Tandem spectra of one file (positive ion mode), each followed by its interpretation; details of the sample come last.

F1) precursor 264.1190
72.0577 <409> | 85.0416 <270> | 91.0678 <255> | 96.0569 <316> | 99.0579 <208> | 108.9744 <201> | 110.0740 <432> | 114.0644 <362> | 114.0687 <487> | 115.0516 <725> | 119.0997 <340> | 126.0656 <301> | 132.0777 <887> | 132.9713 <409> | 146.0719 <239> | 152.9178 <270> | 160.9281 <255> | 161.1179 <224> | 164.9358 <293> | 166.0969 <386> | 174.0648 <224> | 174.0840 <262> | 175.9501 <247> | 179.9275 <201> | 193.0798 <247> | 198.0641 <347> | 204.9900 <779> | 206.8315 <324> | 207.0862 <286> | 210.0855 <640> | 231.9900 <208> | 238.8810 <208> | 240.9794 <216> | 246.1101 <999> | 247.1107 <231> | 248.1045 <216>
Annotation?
Neutral losses: H2O to 246.1101, C5H8O4 to 132.0777. RT 390 s. CE 15.

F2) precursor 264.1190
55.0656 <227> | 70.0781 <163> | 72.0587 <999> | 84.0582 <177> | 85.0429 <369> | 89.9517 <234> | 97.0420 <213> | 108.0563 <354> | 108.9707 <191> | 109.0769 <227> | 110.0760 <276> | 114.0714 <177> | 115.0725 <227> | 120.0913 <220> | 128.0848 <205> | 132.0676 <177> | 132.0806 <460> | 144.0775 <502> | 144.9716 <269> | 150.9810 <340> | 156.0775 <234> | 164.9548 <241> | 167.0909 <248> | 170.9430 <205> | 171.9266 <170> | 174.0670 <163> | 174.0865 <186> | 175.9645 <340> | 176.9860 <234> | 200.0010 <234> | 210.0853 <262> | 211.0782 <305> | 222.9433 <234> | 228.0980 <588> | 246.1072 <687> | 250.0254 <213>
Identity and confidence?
Neutral losses: 2 H2O to 228.0980, C6H12O6 to 84.0582. RT 355 s. CE 15.

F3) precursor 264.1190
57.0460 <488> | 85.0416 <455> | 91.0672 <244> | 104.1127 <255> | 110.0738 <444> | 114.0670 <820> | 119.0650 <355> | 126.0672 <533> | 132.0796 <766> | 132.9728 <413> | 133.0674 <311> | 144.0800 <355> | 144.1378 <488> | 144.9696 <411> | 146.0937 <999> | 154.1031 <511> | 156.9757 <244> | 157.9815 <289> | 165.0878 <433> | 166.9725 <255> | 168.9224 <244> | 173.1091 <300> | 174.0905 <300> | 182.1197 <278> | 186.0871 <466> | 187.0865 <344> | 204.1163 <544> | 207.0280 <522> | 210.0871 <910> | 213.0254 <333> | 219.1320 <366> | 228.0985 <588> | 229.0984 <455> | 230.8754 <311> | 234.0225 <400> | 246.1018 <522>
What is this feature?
Ion formula probably C12H19NNaO4+. Some main peaks are unassigned, so the spectrum may be mixed. RT 353 s. CE 15.

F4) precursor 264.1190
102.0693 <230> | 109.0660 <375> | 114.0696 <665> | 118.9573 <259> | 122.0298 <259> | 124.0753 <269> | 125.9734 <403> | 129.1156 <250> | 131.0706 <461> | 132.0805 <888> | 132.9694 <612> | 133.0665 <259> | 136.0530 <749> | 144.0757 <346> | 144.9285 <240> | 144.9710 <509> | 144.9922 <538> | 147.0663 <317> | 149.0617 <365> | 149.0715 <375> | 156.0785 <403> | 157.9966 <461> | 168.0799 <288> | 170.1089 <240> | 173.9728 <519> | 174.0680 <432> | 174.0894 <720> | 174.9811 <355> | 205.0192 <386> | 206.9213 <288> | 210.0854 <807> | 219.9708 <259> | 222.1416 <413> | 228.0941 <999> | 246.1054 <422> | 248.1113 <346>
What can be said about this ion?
By mass alone: 144.0757 C5H10N3O2+, 131.0706 C6H11O3+. RT 399 s. CE 15.

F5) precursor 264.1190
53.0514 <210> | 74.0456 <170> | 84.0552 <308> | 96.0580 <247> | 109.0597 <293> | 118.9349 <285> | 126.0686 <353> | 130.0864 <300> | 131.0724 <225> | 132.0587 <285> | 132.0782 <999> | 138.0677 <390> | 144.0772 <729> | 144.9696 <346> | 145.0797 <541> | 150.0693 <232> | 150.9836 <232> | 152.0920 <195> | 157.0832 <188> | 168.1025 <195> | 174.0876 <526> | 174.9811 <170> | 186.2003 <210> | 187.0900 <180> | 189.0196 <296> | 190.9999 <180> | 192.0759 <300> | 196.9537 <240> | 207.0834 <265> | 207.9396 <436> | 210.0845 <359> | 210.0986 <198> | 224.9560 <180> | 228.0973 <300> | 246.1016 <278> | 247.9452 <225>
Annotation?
Neutral losses: C5H8O4 to 132.0782. By mass alone: 130.0864 C6H12NO2+. RT 380 s. CE 15.

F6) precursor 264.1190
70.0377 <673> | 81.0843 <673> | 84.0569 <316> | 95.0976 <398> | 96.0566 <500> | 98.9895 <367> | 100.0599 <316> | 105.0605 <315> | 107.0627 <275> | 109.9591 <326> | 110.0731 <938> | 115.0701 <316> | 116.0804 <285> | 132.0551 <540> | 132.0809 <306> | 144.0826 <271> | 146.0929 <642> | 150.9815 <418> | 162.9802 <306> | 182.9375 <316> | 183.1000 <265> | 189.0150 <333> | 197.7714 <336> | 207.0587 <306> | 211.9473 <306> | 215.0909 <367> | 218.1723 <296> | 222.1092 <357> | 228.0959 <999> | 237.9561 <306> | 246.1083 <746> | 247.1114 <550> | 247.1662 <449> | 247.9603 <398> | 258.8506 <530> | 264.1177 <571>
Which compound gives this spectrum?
Neutral losses: H2O to 246.1083, C2H2O to 222.1092, C6H12O6 to 84.0569. By mass alone: 116.0804 C4H10N3O+. RT 386 s. CE 15.

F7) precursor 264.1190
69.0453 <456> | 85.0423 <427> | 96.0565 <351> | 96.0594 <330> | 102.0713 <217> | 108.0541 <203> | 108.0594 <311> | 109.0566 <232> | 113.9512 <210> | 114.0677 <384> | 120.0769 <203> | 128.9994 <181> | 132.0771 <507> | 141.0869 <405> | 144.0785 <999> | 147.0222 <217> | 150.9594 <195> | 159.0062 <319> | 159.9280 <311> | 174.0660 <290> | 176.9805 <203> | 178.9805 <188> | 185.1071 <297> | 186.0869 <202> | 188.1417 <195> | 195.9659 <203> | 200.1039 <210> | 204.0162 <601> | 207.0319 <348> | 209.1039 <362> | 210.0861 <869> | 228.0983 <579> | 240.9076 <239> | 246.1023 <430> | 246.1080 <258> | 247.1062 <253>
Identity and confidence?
Neutral losses: 2 H2O to 228.0983, CH2O2 + H2O to 200.1039, C5H8O4 to 132.0771. By mass alone: 69.0453 C3H5N2+. RT 401 s. CE 15.

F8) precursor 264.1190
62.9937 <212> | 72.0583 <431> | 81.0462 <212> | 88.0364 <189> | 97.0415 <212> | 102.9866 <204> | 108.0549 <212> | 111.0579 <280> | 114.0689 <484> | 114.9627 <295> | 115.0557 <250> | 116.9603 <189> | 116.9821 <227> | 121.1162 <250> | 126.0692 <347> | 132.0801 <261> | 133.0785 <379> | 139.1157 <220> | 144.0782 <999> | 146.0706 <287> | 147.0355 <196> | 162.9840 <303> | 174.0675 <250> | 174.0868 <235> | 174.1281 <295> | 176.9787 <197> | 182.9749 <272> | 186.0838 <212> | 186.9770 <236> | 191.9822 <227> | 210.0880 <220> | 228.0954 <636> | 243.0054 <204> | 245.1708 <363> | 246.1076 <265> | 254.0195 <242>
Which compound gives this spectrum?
Neutral losses: 3 H2O to 210.0880. RT 395 s. CE 15.

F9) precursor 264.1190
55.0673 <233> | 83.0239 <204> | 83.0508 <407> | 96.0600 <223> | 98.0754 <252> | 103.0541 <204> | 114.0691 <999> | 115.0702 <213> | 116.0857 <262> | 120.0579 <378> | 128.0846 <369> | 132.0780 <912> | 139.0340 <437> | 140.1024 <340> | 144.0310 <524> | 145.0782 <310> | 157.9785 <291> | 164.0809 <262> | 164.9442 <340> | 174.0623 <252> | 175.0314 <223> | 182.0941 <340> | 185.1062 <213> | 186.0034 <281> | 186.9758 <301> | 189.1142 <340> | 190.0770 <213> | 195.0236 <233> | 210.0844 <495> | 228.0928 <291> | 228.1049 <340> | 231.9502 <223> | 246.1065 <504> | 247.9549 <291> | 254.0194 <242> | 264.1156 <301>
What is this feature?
Neutral losses: C5H8O4 to 132.0780. By mass alone: 83.0239 C3H3N2O+. RT 374 s. CE 15.

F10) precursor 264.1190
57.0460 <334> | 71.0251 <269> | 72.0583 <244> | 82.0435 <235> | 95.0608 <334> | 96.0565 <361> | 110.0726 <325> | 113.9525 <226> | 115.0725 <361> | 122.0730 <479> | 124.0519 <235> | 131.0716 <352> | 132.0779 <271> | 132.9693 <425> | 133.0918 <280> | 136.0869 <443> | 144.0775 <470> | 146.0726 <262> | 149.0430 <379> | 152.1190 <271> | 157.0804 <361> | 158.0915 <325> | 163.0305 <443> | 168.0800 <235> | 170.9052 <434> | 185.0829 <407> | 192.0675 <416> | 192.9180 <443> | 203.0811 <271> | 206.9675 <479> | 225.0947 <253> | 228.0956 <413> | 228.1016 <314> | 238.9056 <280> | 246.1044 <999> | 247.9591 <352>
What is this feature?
Neutral losses: C5H8O4 to 132.0779. By mass alone: 158.0915 C6H12N3O2+, 95.0608 C5H7N2+. RT 365 s. CE 15.

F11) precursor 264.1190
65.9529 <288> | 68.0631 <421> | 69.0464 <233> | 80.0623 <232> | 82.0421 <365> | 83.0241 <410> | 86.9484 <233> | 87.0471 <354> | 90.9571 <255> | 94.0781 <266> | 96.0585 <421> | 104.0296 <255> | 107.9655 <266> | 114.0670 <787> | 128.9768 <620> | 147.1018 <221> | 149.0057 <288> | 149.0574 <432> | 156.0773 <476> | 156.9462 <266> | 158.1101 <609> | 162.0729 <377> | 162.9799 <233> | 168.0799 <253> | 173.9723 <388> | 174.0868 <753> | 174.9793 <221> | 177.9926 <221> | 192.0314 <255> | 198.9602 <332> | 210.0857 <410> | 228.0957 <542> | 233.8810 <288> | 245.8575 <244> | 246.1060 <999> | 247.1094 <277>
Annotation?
By mass alone: 147.1018 C7H15O3+, 83.0241 C3H3N2O+. RT 382 s. CE 15.

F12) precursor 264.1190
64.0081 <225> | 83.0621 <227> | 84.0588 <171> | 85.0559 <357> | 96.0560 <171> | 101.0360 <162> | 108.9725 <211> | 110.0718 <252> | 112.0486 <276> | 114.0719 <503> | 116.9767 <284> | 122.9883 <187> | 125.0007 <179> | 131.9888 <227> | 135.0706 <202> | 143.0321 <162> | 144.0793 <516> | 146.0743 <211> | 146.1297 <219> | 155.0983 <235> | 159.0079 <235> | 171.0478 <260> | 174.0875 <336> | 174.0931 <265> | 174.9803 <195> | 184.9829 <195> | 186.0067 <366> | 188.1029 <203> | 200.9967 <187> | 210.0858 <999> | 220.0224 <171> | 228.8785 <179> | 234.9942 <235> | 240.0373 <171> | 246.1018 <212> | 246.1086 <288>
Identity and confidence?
Neutral losses: H2O to 246.1086. RT 384 s. CE 15.

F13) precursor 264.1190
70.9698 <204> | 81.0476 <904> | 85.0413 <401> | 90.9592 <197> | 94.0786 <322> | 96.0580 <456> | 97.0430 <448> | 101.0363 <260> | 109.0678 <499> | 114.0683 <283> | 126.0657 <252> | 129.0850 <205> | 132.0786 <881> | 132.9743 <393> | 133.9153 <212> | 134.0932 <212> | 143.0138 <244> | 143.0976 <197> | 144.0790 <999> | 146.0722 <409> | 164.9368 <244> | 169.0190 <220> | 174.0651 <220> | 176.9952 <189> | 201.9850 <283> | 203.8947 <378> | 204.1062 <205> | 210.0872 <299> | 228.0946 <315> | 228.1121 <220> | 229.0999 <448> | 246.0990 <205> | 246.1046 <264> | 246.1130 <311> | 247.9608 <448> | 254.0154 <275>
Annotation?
Neutral losses: C5H8O4 to 132.0786. RT 361 s. CE 15.

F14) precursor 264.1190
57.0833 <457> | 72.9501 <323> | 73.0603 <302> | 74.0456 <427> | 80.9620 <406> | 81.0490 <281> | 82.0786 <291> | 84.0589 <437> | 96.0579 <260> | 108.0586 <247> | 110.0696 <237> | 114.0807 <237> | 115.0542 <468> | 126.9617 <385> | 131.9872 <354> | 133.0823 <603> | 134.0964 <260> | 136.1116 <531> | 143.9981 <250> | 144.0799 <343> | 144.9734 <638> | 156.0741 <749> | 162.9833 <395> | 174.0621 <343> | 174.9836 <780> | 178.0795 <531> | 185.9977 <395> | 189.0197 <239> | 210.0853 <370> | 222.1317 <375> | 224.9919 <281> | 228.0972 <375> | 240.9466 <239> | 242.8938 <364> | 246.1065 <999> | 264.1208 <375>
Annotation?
By mass alone: 136.1116 C9H14N+, 134.0964 C9H12N+. RT 397 s. CE 15.

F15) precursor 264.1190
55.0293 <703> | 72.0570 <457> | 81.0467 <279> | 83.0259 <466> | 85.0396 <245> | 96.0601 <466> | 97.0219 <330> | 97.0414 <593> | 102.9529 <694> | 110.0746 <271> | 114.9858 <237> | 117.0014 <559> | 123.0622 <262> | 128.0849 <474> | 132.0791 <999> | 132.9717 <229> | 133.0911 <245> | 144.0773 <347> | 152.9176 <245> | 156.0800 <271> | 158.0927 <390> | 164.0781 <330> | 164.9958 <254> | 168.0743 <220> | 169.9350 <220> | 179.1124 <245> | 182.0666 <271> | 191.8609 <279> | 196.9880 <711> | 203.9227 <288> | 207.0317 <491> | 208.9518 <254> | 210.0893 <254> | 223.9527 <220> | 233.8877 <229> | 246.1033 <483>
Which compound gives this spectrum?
Neutral losses: 3 H2O to 210.0893, C5H8O4 to 132.0791. By mass alone: 85.0396 C3H5N2O+, 55.0293 C2H3N2+. RT 388 s. CE 15.

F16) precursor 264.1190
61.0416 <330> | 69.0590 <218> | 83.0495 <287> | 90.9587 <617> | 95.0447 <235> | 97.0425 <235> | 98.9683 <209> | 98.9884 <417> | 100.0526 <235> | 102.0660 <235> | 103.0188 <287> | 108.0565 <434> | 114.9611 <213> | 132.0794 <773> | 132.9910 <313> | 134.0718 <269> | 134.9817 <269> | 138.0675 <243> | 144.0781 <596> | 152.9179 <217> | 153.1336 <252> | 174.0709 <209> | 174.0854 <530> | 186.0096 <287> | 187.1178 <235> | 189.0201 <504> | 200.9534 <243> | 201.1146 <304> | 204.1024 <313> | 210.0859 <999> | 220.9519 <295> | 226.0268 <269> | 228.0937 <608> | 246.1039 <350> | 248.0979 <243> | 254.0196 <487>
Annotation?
Neutral losses: C5H8O4 to 132.0794, C8H13NO5 to 61.0416. RT 378 s. CE 15.

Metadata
Acquired on: Waters SYNAPT G2-S
